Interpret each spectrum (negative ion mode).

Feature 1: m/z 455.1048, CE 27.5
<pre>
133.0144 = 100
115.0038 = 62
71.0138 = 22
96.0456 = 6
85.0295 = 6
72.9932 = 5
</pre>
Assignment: Candidate ion formulas, none certain: C17H19N4O11- 0.62. The first would be C17H20N4O11 as [M-H]-. If C17H19N4O11-: fragment formulas: 133.0144 C4H5O5-, 115.0038 C4H3O4-, 96.0456 C5H6NO-, 85.0295 C4H5O2-, 72.9932 C2HO3-, 71.0138 C3H3O2-.

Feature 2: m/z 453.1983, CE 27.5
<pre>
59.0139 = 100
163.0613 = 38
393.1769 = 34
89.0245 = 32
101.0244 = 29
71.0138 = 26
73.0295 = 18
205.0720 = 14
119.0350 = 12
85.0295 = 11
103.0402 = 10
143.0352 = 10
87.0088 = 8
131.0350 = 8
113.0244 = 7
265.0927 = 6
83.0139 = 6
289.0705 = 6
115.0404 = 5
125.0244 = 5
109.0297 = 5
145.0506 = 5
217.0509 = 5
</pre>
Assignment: Ion C19H33O12-, likely [M+CH3COO]- of C17H30O10; structure open.
Ranked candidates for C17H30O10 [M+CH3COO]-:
C=C(C)CCOC1OC(COC2OC(C)C(O)C(O)C2O)C(O)C(O)C1O (in silico) 0.11
C=CC(C)(C)OC1OC(COC2OC(C)C(O)C(O)C2O)C(O)C(O)C1O 0.08
none of these 0.81
Annotated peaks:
393.1769 C17H29O10-
265.0927 C10H17O8-
217.0509 C12H9O4-
205.0720 C8H13O6-
163.0613 C6H11O5-
145.0506 C6H9O4-
143.0352 C6H7O4-
131.0350 C5H7O4-
125.0244 C6H5O3-
119.0350 C4H7O4-
115.0404 C5H7O3-
113.0244 C5H5O3-
109.0297 C6H5O2-
103.0402 C4H7O3-
101.0244 C4H5O3-
89.0245 C3H5O3-
87.0088 C3H3O3-
85.0295 C4H5O2-
83.0139 C4H3O2-
73.0295 C3H5O2-
71.0138 C3H3O2-
59.0139 C2H3O2-

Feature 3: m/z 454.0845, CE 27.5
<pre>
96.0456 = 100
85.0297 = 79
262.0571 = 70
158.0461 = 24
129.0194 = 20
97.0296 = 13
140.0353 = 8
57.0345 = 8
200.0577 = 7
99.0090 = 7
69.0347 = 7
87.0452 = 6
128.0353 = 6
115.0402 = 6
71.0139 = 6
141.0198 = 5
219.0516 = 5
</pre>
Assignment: Candidate ion formulas, none certain: C15H20NO15- 0.60; C16H24NO10S2- 0.24. If C15H20NO15-: main product ions: 262.0571 C9H12NO8-, 219.0516 C8H11O7-, 158.0461 C6H8NO4-, 141.0198 C6H5O4-, 140.0353 C6H6NO3-, 129.0194 C5H5O4-, 128.0353 C5H6NO3-, 115.0402 C5H7O3-, 99.0090 C4H3O3-, 97.0296 C5H5O2-, 96.0456 C5H6NO-, 87.0452 C4H7O2-, 85.0297 C4H5O2-, 71.0139 C3H3O2-, 69.0347 C4H5O-, 57.0345 C3H5O-.

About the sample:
Study organism: Cercis glabra
Instrument: Q Exactive
Study: Reference metabolome of Cercis glabra, several tissues, redundant spectra removed
